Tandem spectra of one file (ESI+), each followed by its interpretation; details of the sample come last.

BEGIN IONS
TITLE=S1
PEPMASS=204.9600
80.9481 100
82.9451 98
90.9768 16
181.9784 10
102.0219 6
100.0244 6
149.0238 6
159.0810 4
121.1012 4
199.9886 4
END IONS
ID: Reads as inorganic or metal-containing ion. (p = 0.80). Retention time: 0.6 min.

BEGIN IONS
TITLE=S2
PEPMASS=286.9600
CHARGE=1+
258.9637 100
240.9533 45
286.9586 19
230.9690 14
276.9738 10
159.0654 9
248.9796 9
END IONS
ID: Reads as inorganic or metal-containing ion. (p = 0.80). Retention time: 0.6 min.

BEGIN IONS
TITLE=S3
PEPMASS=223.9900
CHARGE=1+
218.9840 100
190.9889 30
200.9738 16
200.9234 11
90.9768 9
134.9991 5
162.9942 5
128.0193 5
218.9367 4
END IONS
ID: Reads as metal adduct ion. (p = 0.58). Retention time: 0.6 min.

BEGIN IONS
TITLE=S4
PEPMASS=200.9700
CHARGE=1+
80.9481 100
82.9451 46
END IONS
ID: Reads as inorganic or metal-containing ion. (p = 0.80). Retention time: 0.6 min.

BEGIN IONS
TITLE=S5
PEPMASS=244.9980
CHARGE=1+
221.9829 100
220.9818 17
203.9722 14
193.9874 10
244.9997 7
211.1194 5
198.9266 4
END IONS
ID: Reads as inorganic or metal-containing ion. (p = 0.80). Retention time: 0.6 min.

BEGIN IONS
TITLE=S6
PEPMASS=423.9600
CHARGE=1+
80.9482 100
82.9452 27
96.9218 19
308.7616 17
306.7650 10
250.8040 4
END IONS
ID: Reads as inorganic or metal-containing ion. This scan alone may not settle the call. (p = 0.77). Retention time: 0.6 min.

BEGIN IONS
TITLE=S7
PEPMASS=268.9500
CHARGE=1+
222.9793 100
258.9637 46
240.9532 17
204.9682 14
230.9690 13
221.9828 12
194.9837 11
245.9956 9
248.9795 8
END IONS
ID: Reads as inorganic or metal-containing ion. (p = 0.80). Retention time: 0.6 min.

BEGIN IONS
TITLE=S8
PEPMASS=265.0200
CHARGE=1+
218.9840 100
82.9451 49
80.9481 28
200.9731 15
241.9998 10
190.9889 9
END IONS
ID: Reads as inorganic or metal-containing ion. (p = 0.80). Retention time: 0.6 min.

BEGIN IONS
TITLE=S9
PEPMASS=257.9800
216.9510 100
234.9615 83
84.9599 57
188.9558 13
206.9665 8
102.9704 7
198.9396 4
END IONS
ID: Reads as inorganic or metal-containing ion. (p = 0.80). Retention time: 0.6 min.

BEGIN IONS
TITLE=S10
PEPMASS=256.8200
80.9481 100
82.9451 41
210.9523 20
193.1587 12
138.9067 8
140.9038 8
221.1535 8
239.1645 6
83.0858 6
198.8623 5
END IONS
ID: Reads as inorganic or metal-containing ion. (p = 0.80). Retention time: 0.6 min.

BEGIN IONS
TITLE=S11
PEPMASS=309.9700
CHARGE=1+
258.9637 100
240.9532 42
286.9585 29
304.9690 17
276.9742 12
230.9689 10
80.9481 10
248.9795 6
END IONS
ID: Reads as inorganic or metal-containing ion. (p = 0.80). Retention time: 0.6 min.

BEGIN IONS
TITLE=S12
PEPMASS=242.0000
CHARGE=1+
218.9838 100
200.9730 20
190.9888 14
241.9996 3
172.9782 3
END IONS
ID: Reads as inorganic or metal-containing ion. (p = 0.80). Retention time: 0.6 min.

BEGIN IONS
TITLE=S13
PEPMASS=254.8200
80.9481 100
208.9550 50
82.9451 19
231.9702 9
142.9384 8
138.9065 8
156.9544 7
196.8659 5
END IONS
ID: Reads as inorganic or metal-containing ion. (p = 0.80). Retention time: 0.6 min.

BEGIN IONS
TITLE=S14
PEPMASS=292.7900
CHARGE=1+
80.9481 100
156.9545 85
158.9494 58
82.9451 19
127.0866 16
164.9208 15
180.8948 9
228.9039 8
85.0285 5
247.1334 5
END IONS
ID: Reads as inorganic or metal-containing ion. This scan alone may not settle the call. (p = 0.78). Retention time: 0.6 min.

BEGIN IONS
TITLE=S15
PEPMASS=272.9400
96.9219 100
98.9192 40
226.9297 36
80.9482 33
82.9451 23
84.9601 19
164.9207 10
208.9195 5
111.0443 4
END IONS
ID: Reads as inorganic or metal-containing ion. (p = 0.80). Retention time: 0.6 min.

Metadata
Source given for the study: environmental samples
Acquired on: Q Exactive
Sample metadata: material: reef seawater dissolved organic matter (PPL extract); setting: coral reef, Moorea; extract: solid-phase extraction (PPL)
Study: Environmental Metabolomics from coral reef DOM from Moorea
